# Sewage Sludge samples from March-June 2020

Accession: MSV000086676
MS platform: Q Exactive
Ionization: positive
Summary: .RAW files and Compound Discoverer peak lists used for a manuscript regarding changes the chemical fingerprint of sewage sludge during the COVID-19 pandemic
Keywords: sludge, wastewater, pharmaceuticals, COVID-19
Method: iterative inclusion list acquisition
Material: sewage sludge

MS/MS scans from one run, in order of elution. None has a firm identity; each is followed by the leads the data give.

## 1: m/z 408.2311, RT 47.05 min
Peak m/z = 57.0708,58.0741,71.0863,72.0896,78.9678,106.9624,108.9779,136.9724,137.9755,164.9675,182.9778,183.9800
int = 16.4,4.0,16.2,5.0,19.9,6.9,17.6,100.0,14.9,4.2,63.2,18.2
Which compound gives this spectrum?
Likely formula C20H38O4S2 ([M+H]+, ion C20H39O4S2+). The selected precursor is its M+1 isotope peak.

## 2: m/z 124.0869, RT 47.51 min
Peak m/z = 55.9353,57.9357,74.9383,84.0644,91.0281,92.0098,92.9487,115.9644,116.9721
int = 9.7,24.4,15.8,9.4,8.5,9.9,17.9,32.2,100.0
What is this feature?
Reads as inorganic or metal-containing ion.

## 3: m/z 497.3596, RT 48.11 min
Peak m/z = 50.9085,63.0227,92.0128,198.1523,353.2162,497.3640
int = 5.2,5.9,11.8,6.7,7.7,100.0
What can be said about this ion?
The ion is C30H50NaO4+. This ion alone may not settle the call.

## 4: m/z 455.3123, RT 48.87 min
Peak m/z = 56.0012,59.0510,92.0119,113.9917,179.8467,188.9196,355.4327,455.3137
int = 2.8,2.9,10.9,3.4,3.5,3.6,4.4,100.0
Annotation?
The ion is C27H44NaO4+. This ion alone may not settle the call.

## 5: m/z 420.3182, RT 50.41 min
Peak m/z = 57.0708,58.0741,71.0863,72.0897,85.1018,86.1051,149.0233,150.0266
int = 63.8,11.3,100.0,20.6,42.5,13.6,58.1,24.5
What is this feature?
[M+H]+ of C26H42O4; a weak lead is Diisononyl phthalate, CC(C)CCCCCCOC(=O)c1ccccc1C(=O)OCCCCCCC(C)C or something close to it. Likely class: Benzene and substituted derivatives. The selected precursor is its M+1 isotope peak.

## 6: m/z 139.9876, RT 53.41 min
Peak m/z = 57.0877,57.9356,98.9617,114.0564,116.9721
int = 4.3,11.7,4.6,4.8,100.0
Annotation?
Reads as inorganic or metal-containing ion.
